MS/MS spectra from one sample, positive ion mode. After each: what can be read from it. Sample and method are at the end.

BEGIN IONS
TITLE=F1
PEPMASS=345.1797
107.049 8 C7H7O+
119.086 6 C9H11+
131.048 13 C9H7O+
149.094 6 C10H13O+
202.121 47 C13H16NO+
203.125 18
213.114 7
230.117 100 C14H16NO2+
231.120 23
261.145 13 C16H21O3+ (loss of C3H4N2O)
277.183 6
343.159 33
343.217 9
345.180 27 precursor
END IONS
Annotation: Ion C19H25N2O4+, likely [M+H]+ of C19H24N2O4; structure open. (p = 0.82). Retention time: 3.7 min.

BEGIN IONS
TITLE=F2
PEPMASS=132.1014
86.097 84 C5H12N+ (loss of CH2O2)
87.101 17
113.963 11
114.090 6 C6H12NO+ (loss of H2O)
116.996 8
132.100 100 precursor
END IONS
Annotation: [M+H]+ of C6H13NO2; a weak lead is Leucine, CC(C)CC(N)C(=O)O or something close to it. Likely class: Carboxylic acids and derivatives. (p = 0.61). Retention time: 3.7 min.
Possible structures for C6H13NO2 [M+H]+ (probability): Leucine, CC(C)CC(N)C(=O)O: 0.61; Isoleucine, CCC(C)C(N)C(=O)O: 0.07; none of these: 0.32

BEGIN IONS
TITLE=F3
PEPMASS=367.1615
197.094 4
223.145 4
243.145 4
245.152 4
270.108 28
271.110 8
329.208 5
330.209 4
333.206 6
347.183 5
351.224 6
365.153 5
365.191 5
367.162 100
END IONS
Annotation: Ion C19H24N2NaO4+, likely [M+Na]+ of C19H24N2O4; structure open. A better scan would help confirm this. (p = 0.71). Retention time: 3.7 min.

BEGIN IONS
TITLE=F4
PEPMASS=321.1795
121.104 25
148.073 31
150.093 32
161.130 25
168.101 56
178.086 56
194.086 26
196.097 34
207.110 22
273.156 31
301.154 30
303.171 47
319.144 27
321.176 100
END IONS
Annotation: Ion formula C17H25N2O4+; adduct and structure open. A better scan would help confirm this. Retention time: 3.7 min.

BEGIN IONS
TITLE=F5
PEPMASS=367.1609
145.101 3 C11H13+
175.110 3 C12H15O+
182.113 2 C8H17NNaO2+
205.080 3 C10H14NaO3+
207.136 2
221.125 2
270.110 34
271.116 3
285.188 3
349.197 3
365.146 4
365.194 3
365.239 4
367.162 100 precursor
END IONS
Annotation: Ion C19H24N2NaO4+, likely [M+Na]+ of C19H24N2O4; structure open. A better scan would help confirm this. (p = 0.74). Retention time: 3.7 min.

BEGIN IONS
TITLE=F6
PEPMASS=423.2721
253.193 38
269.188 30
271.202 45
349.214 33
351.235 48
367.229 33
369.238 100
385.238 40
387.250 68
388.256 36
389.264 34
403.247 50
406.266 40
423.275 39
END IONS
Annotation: Tentative composition C24H39O6+. Retention time: 3.7 min.

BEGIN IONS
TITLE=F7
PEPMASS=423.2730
116.070 34
185.132 34 C14H17+
211.146 37 C16H19+
253.199 53
271.204 35 C19H27O+
351.227 88 C24H31O2+ (loss of H8O4)
369.240 87 C24H33O3+ (loss of 3 H2O)
385.237 54
387.253 100 C24H35O4+ (loss of 2 H2O)
403.255 42
405.260 71 C24H37O5+ (loss of H2O)
406.270 35
421.213 37
421.255 35
END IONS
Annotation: Tentative composition C24H39O6+. Likely class: Steroids and steroid derivatives. (p = 0.82). Retention time: 3.8 min.
Possible structures for C24H38O6 [M+H]+ (probability): CC(CCC(=O)O)C1CCC2C3C(O)CC4CC(O)CCC4(C)C3C(=O)C(O)C12C: 0.10; COC(=O)CCC(=O)C1CCC2C3C(O)CC4CC(O)CCC4(C)C3CC(O)C12C: 0.06; none of these: 0.84

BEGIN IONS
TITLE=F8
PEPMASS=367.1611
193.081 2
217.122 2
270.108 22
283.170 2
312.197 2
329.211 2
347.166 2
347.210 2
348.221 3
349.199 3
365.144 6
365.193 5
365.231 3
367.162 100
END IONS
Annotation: Tentative composition C19H24N2NaO4+. A better scan would help confirm this. Retention time: 3.8 min.

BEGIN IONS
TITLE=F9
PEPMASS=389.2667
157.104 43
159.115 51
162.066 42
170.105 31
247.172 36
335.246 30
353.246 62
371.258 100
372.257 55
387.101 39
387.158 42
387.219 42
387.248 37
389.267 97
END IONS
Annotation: Ion formula C24H37O4+; adduct and structure open. Retention time: 3.8 min.

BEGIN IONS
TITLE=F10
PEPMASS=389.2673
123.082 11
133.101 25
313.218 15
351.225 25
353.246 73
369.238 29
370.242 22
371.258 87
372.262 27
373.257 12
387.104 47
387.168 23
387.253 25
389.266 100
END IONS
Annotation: Ion formula C24H37O4+; adduct and structure open. Retention time: 3.8 min.

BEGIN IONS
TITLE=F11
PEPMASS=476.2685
130.049 100 C5H8NO3+
180.102 34 C10H14NO2+
181.106 17 C7H17O5+
209.123 14
329.213 20 C18H33O3S+
348.163 22
351.184 37 C16H31O6S+
352.186 14
369.190 31
433.155 15
451.165 70
473.251 37
474.254 27
476.267 31 precursor
END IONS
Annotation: Tentative composition C23H42NO7S+. A better scan would help confirm this. (p = 0.58). Retention time: 3.8 min.

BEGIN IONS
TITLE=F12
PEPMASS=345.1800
117.039 10
131.048 7 C9H7O+
133.100 4 C10H13+
202.123 54 C13H16NO+
203.123 12
214.088 14
215.093 4
230.117 100 C14H16NO2+
231.121 19
253.194 4
293.215 5
328.200 4
343.297 4
345.183 9 precursor
END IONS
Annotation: Ion C19H25N2O4+, likely [M+H]+ of C19H24N2O4; structure open. A better scan would help confirm this. (p = 0.77). Retention time: 3.8 min.

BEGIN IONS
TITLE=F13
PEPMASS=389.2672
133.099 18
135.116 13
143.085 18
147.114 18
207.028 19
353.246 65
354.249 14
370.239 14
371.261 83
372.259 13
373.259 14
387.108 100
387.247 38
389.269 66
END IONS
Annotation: Ion formula C24H37O4+; adduct and structure open. Retention time: 3.8 min.

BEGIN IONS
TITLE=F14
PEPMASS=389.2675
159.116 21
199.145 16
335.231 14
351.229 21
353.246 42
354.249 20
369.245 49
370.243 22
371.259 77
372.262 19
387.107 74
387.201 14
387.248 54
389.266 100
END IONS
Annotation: Ion formula C24H37O4+; adduct and structure open. Retention time: 3.9 min.

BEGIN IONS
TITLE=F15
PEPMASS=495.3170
116.069 6
184.072 10 C7H10N3O3+
213.122 100 C10H17N2O3+
214.123 7
312.187 11 C15H26N3O4+
480.282 7
END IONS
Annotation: Tentative composition C25H43N4O6+. (p = 0.67). Retention time: 3.9 min.

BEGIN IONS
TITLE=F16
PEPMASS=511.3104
126.022 37
154.123 19 C9H16NO+
159.116 25 C12H15+
180.101 25 C10H14NO2+
182.118 100 C10H16NO2+
183.119 20
213.123 53 C10H17N2O3+
217.117 32 C9H17N2O4+
295.197 37
396.245 77 C20H34N3O5+
462.269 21
480.281 33
508.266 20
511.311 24 precursor
END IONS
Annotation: Ion C25H43N4O7+, likely [M+H]+ of C25H42N4O7; structure open. A better scan would help confirm this. (p = 0.86). Retention time: 3.9 min.

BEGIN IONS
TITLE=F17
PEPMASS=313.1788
133.101 7 C10H13+
145.100 6 C11H13+
173.095 6 C12H13O+
182.109 8
185.099 6
209.132 8 C16H17+
211.111 26 C15H15O+
223.145 5 C17H19+ (loss of C3H6O3)
267.172 100 C19H23O+ (loss of CH2O2)
268.177 26
277.213 12
295.219 7
311.231 5
313.179 55 precursor
END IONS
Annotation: Ion C20H25O3+, likely [M+H]+ of C20H24O3; structure open. (p = 0.83). Retention time: 3.9 min.

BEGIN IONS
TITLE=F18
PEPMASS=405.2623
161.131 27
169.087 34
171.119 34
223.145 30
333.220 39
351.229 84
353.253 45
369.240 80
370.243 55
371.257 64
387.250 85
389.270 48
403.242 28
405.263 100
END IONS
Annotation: Precursor loses H2O to 387.250, 2 H2O to 369.240, 3 H2O to 351.229. No confident formula. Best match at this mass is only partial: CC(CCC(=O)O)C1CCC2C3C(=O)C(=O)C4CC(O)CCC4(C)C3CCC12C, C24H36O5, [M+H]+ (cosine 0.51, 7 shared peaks). Retention time: 3.9 min.

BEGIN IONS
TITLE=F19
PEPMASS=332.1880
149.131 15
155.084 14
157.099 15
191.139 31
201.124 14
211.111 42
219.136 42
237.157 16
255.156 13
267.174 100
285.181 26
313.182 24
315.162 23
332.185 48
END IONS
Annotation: Tentative composition C16H30NO4S+. A better scan would help confirm this. Retention time: 3.9 min.

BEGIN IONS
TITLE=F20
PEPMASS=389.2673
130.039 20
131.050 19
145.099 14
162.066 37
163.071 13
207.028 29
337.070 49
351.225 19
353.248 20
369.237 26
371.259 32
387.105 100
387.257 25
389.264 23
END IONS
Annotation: Tentative composition C24H37O4+. Some main peaks are unassigned, so the spectrum may be mixed. Retention time: 3.9 min.

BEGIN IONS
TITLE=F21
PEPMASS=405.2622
143.083 23 C11H11+
185.129 28
195.116 26 C15H15+
197.133 23 C15H17+
333.218 27 C24H29O+ (loss of H8O4)
351.232 94 C24H31O2+ (loss of 3 H2O)
353.250 56
369.241 93 C24H33O3+ (loss of 2 H2O)
371.256 45
385.236 25
387.105 34
387.254 100 C24H35O4+ (loss of H2O)
389.268 50
405.259 93 precursor
END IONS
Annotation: Ion C24H37O5+, likely [M+H]+ of C24H36O5; structure open. Likely class: Steroids and steroid derivatives. (p = 0.84). Retention time: 3.9 min.
Possible structures for C24H36O5 [M+H]+ (probability): 3alpha-Hydroxy-1,7-dioxo-5beta-cholan-24-oic Acid, CC(CCC(=O)O)C1CCC2C3C(=O)CC4CC(O)CC(=O)C4(C)C3CCC12C: 0.06; 2beta,3beta-Dihydroxy-6-oxo-5alpha-chol-7-en-24-oic acid, CC(CCC(=O)O)C1CCC2C3=CC(=O)C4CC(O)C(O)CC4(C)C3CCC21C: 0.06; 6,7-diketolithocholic acid, CC(CCC(=O)O)C1CCC2C3C(=O)C(=O)C4CC(O)CCC4(C)C3CCC12C: 0.04; 3alpha,12alpha-Dihydroxy-6-oxo-5beta-chol-7-en-24-oic Acid, CC(CCC(=O)O)C1CCC2C3=CC(=O)C4CC(O)CCC4(C)C3CC(O)C21C: 0.04; none of these: 0.80

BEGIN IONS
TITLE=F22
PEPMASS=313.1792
83.085 13 C6H11+
116.070 37
155.085 13 C12H11+
167.087 22
169.098 19
187.106 25
199.115 14
211.111 30 C15H15O+
231.059 12
267.173 100 C19H23O+ (loss of CH2O2)
268.176 18
277.216 15
295.168 16 C20H23O2+ (loss of H2O)
313.183 50
END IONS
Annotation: Ion C20H25O3+, likely [M+H]+ of C20H24O3; structure open. (p = 0.72). Retention time: 3.9 min.

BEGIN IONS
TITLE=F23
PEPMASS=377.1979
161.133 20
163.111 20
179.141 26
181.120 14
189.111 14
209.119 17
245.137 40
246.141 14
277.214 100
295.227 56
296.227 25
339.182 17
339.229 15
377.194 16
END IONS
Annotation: Formula candidates: C19H29N4O2S+ (79% of fragment height). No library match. Retention time: 4.0 min.

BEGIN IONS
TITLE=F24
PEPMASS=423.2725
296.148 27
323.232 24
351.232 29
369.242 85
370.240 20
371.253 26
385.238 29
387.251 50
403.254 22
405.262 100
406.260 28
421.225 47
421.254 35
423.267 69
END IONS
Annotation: Precursor loses H2O to 405.262, 2 H2O to 387.251, 3 H2O to 369.242. Formula candidates: C25H35N4O2+ (65% of fragment height). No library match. Retention time: 4.0 min.

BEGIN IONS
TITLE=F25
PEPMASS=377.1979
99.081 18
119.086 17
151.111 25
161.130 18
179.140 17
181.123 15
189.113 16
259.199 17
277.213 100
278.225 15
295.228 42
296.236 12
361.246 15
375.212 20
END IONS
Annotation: Small ions: 99.081 C6H11O+. No confident formula. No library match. Retention time: 4.0 min.

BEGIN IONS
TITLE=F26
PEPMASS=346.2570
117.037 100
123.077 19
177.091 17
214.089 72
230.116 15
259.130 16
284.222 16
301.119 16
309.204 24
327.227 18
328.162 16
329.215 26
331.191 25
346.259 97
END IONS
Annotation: Tentative composition C18H36NO5+. A better scan would help confirm this. Some main peaks are unassigned, so the spectrum may be mixed. Retention time: 4.0 min.

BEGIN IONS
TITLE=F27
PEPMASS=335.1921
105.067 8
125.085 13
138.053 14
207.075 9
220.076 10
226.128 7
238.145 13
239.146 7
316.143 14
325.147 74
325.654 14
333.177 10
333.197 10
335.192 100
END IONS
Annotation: Tentative composition C16H28N2NaO4+. A better scan would help confirm this. Retention time: 4.0 min.

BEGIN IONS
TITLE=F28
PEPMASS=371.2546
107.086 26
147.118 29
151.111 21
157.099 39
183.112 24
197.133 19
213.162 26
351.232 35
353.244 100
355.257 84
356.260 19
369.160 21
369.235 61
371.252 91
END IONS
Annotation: Ion formula C24H35O3+; adduct and structure open. A better scan would help confirm this. Retention time: 4.0 min.

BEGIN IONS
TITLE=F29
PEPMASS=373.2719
133.101 17 C10H13+
135.115 22 C10H15+
147.117 19 C11H15+
173.132 15 C13H17+
199.149 15 C15H19+
211.148 27 C16H19+
213.123 28
213.163 19 C16H21+
247.168 33 C16H23O2+
353.245 31
355.260 47 C24H35O2+ (loss of H2O)
356.265 19
371.257 28
373.272 100 precursor
END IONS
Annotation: Tentative composition C24H37O3+. Likely class: Steroids and steroid derivatives. (p = 0.90). Retention time: 4.0 min.

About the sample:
Species: Mus musculus
Acquired on: maXis
Antibiotics: none
Health: FVB, NASH driven HCC, no IgA
Extract: ethanol-water (9:1)
Time: 5 months
Strain: FVB
Genotype: Iga knockout
Material: feces
Treatment: high-fat diet
Method: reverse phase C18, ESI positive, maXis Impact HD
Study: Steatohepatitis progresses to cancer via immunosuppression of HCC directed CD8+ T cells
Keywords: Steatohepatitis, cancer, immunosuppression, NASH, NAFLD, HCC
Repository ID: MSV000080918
